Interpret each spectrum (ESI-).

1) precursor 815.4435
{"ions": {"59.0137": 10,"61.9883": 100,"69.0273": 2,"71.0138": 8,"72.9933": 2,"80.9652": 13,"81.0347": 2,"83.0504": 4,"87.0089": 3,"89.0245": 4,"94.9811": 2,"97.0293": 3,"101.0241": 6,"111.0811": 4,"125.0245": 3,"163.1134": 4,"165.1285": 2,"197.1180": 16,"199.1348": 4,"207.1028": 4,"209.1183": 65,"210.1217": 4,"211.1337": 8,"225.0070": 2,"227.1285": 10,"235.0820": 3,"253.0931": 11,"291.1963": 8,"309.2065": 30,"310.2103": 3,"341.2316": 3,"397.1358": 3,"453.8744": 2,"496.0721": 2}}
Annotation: Low-mass fragments fit 101.0241 C4H5O3-, 71.0138 C3H3O2-, 59.0137 C2H3O2-. Formula: undetermined. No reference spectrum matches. CE 27.5.

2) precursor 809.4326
{"ions": {"59.0138": [28, "C2H3O2-"],"61.9883": 22,"69.0345": 3,"71.0137": [11, "C3H3O2-"],"78.9591": 6,"87.0086": 3,"89.0245": [4, "C3H5O3-"],"97.0658": [5, "C6H9O-"],"101.0243": [5, "C4H5O3-"],"109.0659": 3,"113.0243": 3,"151.1125": 3,"165.1286": [4, "C11H17O-"],"167.1075": 4,"171.1029": [5, "C9H15O3-"],"179.1441": [5, "C12H19O-"],"181.1237": [5, "C11H17O2-"],"195.1388": [12, "C12H19O2-"],"205.1230": [11, "C13H17O2-"],"209.1181": [18, "C12H17O3-"],"223.1339": [100, "C13H19O3-"],"224.1372": 7,"227.1287": 4,"235.0817": [5, "C9H15O7-"],"245.1914": [7, "C17H25O-"],"253.0923": 11,"255.2327": 3,"263.2013": [7, "C17H27O2-"],"277.2173": [4, "C18H29O2-"],"289.1805": [13, "C18H25O3-"],"307.1915": [39, "C18H27O4-"],"308.1947": 5,"445.2090": [8, "C21H33O10-"],"459.2242": [7, "C22H35O10-"],"543.2774": 9,"749.4153": 4}}
Annotation: Ion formula probably C42H65O15-. CE 27.5.

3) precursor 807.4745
{"ions": {"59.0138": [15, "C2H3O2-"],"61.9883": 16,"71.0138": [18, "C3H3O2-"],"72.9929": 2,"73.0295": 3,"78.9589": 2,"80.9652": 4,"83.0139": 2,"85.0294": [4, "C4H5O2-"],"87.0087": [5, "C3H3O3-"],"89.0244": [13, "C3H5O3-"],"95.0139": 1,"97.0294": 3,"101.0244": [12, "C4H5O3-"],"113.0245": [8, "C5H5O3-"],"119.0349": 4,"125.0245": [8, "C6H5O3-"],"127.1128": 2,"143.0349": 3,"161.0458": [4, "C6H9O5-"],"171.1026": [100, "C9H15O3-"],"172.1059": 5,"179.0558": 3,"235.0820": [7, "C9H15O7-"],"253.0929": 1,"255.2328": [65, "C16H31O2-"],"256.2363": 7,"287.0761": 2,"293.2120": 2,"295.2283": 3,"305.0879": 2,"379.1243": [12, "C15H23O11-"],"397.1348": [39, "C15H25O12-"],"398.1389": 4,"415.1451": [8, "C15H27O13-"],"653.3768": 2}}
Annotation: Ion formula probably C40H71O16-. CE 27.5.

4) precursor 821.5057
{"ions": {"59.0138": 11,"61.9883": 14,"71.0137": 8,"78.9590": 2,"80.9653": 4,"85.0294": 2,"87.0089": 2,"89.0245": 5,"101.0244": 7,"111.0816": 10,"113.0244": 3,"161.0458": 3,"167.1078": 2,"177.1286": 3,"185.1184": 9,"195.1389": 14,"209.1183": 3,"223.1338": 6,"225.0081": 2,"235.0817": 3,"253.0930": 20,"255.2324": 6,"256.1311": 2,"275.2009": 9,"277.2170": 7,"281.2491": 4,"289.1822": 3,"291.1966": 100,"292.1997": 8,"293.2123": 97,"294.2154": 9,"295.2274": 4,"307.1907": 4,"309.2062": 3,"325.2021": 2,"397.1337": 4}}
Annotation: Low-mass fragments fit 111.0816 C7H11O-, 101.0244 C4H5O3-, 89.0245 C3H5O3-, 71.0137 C3H3O2-, 59.0138 C2H3O2-. Formula: undetermined. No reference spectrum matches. CE 27.5.

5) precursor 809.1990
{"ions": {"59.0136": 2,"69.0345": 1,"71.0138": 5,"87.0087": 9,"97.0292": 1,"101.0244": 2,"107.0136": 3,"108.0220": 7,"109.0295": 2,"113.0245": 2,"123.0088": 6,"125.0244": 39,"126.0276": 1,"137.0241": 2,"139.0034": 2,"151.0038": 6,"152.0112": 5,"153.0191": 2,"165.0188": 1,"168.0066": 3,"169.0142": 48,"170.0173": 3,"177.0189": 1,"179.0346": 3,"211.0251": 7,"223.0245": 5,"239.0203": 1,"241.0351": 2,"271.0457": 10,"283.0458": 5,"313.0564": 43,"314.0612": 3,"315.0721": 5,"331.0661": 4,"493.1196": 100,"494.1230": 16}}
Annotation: Low-mass fragments fit 125.0244 C6H5O3-, 87.0087 C3H3O3-, 71.0138 C3H3O2-. Formula: undetermined. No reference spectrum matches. CE 27.5.

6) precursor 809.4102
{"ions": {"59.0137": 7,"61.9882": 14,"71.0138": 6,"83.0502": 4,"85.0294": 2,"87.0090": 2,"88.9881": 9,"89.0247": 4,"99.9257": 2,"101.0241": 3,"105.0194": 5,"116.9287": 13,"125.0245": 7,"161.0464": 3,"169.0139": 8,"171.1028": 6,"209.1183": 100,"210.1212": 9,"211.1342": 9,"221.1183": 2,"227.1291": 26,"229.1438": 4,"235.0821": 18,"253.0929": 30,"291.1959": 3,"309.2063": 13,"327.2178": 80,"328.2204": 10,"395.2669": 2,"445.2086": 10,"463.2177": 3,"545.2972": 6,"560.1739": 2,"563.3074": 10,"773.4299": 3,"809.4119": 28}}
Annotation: Low-mass fragments fit 171.1028 C9H15O3-, 125.0245 C6H5O3-, 105.0194 C3H5O4-, 71.0138 C3H3O2-, 59.0137 C2H3O2-. Formula: undetermined. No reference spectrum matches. CE 27.5.

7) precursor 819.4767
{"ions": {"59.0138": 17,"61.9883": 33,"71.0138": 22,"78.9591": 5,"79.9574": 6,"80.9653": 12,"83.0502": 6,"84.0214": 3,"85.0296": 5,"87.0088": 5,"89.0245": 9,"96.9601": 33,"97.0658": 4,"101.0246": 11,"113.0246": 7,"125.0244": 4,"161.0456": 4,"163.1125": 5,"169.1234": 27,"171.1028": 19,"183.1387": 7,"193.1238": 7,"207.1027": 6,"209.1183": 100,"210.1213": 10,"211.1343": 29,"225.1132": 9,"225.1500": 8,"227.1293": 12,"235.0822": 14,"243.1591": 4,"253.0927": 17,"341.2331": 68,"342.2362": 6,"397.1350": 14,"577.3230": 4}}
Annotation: Low-mass fragments fit 171.1028 C9H15O3-, 169.1234 C10H17O2-, 113.0246 C5H5O3-, 101.0246 C4H5O3-, 89.0245 C3H5O3-, 85.0296 C4H5O2-, 83.0502 C5H7O-, 71.0138 C3H3O2-, 59.0138 C2H3O2-. Formula: undetermined. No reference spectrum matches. CE 27.5.

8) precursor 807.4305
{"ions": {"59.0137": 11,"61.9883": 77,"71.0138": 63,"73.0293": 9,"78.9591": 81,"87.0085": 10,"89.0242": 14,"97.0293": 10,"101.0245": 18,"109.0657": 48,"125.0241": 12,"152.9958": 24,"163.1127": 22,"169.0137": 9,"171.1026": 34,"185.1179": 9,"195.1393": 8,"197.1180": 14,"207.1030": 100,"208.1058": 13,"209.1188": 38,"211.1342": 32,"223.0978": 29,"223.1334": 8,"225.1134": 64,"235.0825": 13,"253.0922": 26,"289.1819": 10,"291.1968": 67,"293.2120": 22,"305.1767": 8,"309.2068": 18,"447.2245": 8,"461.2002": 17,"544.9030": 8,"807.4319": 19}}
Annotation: Low-mass fragments fit 171.1026 C9H15O3-, 163.1127 C11H15O-, 125.0241 C6H5O3-, 109.0657 C7H9O-, 101.0245 C4H5O3-, 97.0293 C5H5O2-, 89.0242 C3H5O3-, 87.0085 C3H3O3-, 73.0293 C3H5O2-, 71.0138 C3H3O2-, 59.0137 C2H3O2-. Formula: undetermined. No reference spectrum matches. CE 27.5.

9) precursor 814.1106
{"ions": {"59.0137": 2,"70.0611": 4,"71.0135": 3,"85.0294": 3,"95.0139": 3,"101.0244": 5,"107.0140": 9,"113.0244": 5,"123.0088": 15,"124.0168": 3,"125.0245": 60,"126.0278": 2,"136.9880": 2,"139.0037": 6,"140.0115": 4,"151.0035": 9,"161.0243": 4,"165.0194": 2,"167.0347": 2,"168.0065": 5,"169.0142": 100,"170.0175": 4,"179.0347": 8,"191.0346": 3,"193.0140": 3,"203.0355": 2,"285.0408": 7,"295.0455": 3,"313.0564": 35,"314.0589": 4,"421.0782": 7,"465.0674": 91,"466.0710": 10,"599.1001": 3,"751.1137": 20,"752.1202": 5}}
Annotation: Low-mass fragments fit 125.0245 C6H5O3-, 113.0244 C5H5O3-, 101.0244 C4H5O3-. Formula: undetermined. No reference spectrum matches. CE 27.5.

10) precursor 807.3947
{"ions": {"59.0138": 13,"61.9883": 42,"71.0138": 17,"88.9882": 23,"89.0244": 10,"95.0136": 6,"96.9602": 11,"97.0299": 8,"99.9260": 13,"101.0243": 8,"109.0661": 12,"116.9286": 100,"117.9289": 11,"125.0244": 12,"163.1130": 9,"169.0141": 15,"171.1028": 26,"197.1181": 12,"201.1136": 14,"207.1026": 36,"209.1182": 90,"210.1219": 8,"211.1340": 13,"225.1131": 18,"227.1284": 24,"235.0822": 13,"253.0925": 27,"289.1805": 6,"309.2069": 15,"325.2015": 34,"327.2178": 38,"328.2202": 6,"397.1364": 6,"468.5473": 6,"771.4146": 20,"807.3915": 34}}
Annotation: Low-mass fragments fit 171.1028 C9H15O3-, 163.1130 C11H15O-, 125.0244 C6H5O3-, 109.0661 C7H9O-, 101.0243 C4H5O3-, 97.0299 C5H5O2-, 95.0136 C5H3O2-, 89.0244 C3H5O3-, 71.0138 C3H3O2-, 59.0138 C2H3O2-. Formula: undetermined. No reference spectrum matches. CE 27.5.

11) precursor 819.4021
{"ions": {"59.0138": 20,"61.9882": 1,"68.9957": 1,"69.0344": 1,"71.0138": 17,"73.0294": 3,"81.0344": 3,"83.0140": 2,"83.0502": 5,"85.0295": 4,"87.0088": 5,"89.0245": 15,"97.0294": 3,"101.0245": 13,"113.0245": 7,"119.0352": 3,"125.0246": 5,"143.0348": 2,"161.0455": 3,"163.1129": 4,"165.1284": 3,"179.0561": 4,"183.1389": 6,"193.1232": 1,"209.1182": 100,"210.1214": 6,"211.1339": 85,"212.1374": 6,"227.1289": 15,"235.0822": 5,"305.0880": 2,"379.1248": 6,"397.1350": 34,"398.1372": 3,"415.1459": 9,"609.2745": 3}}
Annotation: Low-mass fragments fit 113.0245 C5H5O3-, 101.0245 C4H5O3-, 89.0245 C3H5O3-, 83.0502 C5H7O-, 71.0138 C3H3O2-, 59.0138 C2H3O2-. Formula: undetermined. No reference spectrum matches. CE 27.5.

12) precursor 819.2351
{"ions": {"111.0090": 1,"124.0166": 1,"125.0244": 1,"136.9880": 1,"139.0035": 2,"140.0117": 2,"168.0065": 5,"169.0140": 1,"183.0299": [100, "C8H7O5-"],"184.0335": 4,"335.0409": [17, "C15H11O9-"],"336.0456": 2,"525.1998": 1}}
Annotation: Ion formula probably C38H43O20-. CE 27.5.

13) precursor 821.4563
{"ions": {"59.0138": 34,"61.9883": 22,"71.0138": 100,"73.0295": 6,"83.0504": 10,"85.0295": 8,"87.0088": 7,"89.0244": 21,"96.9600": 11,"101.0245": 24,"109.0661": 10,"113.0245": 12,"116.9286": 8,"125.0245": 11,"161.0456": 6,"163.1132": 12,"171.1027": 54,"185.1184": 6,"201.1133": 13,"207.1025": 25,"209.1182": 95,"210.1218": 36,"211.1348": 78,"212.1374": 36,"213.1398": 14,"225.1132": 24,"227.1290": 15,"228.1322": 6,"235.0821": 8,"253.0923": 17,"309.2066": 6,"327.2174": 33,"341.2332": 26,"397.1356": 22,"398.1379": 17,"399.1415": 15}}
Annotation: Low-mass fragments fit 171.1027 C9H15O3-, 163.1132 C11H15O-, 161.0456 C6H9O5-, 125.0245 C6H5O3-, 113.0245 C5H5O3-, 109.0661 C7H9O-, 101.0245 C4H5O3-, 89.0244 C3H5O3-, 87.0088 C3H3O3-, 85.0295 C4H5O2-, 83.0504 C5H7O-, 73.0295 C3H5O2-, 71.0138 C3H3O2-, 59.0138 C2H3O2-. Often a marker: 89.0244 (lactate); isomers are possible. Formula: undetermined. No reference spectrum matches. CE 27.5.

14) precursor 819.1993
{"ions": {"57.0345": [18, "C3H5O-"],"59.0139": 2,"71.0138": [8, "C3H3O2-"],"72.9932": 2,"73.0295": 4,"75.0089": 2,"83.0139": [11, "C4H3O2-"],"84.0218": 3,"85.0295": [100, "C4H5O2-"],"86.0331": 2,"101.0247": [8, "C4H5O3-"],"111.0088": [38, "C5H3O3-"],"119.0501": [10, "C8H7O-"],"125.0241": [5, "C6H5O3-"],"129.0195": [54, "C5H5O4-"],"130.0228": 2,"145.0298": 3,"159.0299": 1,"161.0452": [5, "C6H9O5-"],"163.0404": [9, "C9H7O3-"],"169.0142": 3,"187.0253": 4,"191.0558": [6, "C7H11O6-"],"205.0352": [51, "C7H9O7-"],"206.0391": 1,"209.0821": 1,"223.0458": [87, "C7H11O8-"],"224.0499": 3,"287.0550": 2,"300.9996": 7,"302.0019": 2,"303.0058": 2,"351.0708": 2,"369.0822": [37, "C16H17O10-"],"370.0861": 4,"371.1341": 2}}
Annotation: Ion formula probably C37H39O21-. CE 27.5.

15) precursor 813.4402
{"ions": {"61.9883": 2,"71.0138": 2,"78.9591": [72, "O3P-"],"78.9859": 1,"79.9573": 4,"80.0268": 1,"80.9652": 17,"81.0345": 2,"83.0503": [7, "C5H7O-"],"94.9810": 5,"96.9697": [15, "H2O4P-"],"125.0244": 2,"148.9914": 2,"152.9861": 2,"152.9963": [16, "C3H6O5P-"],"163.1130": [5, "C11H15O-"],"164.9859": 3,"165.1285": [3, "C11H17O-"],"209.1182": [64, "C12H17O3-"],"210.1219": 3,"223.0013": [4, "C6H8O7P-"],"225.0071": 4,"227.1284": [4, "C12H19O4-"],"240.9873": 2,"241.0117": [28, "C6H10O8P-"],"253.2172": 1,"255.2329": [43, "C16H31O2-"],"256.2365": 5,"259.0222": 2,"391.2250": [3, "C19H36O6P-"],"553.2783": [3, "C25H46O11P-"],"709.3828": [11, "C37H57O13-"],"710.3862": 3,"781.4111": 5,"795.4129": 1,"813.4399": [100, "precursor"]}}
Annotation: A weak lead: PI 29:1;O3, C38H71O16P, [M-H]-. CE 27.5.

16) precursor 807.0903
{"ions": {"69.9378": 5,"83.0141": 3,"95.0136": [7, "C5H3O2-"],"125.0246": [69, "C6H5O3-"],"137.0244": [7, "C7H5O3-"],"139.0036": 4,"145.0292": 3,"163.0038": 15,"165.0196": [8, "C8H5O4-"],"169.0143": [100, "C7H5O5-"],"170.0175": 5,"185.0244": 4,"190.9987": 9,"209.0091": [21, "C9H5O6-"],"217.0139": 6,"229.0146": 9,"245.0094": 8,"257.0087": 5,"273.0042": 10,"275.0200": [9, "C13H7O7-"],"299.9909": 22,"300.9990": 100,"302.0027": 10,"315.0144": 5,"343.0110": 6,"353.0503": 9,"445.0402": 4,"447.0580": [5, "C20H15O12-"],"461.0381": [7, "C20H13O13-"],"463.0523": [59, "C20H15O13-"],"464.0547": 6,"475.0509": 15,"493.0631": [5, "C21H17O14-"],"501.0322": [4, "C22H13O14-"],"523.0729": [8, "C22H19O15-"],"613.0497": [4, "C27H17O17-"]}}
Annotation: Ion C33H27O24-, likely [M-H]- of C33H28O24; structure open. CE 27.5.

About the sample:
Source given for the study: Toxicodendron succedaneum
Instrument: Q Exactive
Dataset: Reference metabolome of Toxicodendron succedaneum, several tissues, redundant spectra removed
